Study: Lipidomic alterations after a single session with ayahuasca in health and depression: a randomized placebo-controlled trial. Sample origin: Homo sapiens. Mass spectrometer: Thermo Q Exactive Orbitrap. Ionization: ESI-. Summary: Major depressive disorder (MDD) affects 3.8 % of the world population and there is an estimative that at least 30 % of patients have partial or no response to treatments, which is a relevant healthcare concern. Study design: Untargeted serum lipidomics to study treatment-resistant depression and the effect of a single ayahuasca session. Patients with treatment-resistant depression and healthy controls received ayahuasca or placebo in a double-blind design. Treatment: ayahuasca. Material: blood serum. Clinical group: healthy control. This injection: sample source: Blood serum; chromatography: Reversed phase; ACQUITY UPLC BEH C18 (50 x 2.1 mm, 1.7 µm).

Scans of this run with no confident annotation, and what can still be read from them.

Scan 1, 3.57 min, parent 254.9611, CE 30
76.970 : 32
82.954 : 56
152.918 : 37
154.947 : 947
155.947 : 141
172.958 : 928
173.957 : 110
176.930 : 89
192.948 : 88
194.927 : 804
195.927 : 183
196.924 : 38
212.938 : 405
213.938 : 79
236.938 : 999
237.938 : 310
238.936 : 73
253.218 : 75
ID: Likely inorganic or metal-containing ion. (p = 0.80) The spectrum may be mixed.

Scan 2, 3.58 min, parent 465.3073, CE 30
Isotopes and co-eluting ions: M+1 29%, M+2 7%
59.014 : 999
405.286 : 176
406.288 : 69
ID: Losses from the precursor: C2H4O2 to 405.286. Low-mass fragments fit 59.014 C2H3O2-.

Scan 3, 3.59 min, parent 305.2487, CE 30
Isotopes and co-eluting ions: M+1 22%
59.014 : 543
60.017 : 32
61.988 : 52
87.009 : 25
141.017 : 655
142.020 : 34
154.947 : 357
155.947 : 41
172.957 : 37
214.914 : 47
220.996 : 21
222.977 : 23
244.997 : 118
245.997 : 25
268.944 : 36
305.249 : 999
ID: Tentative composition C20H33O2-.
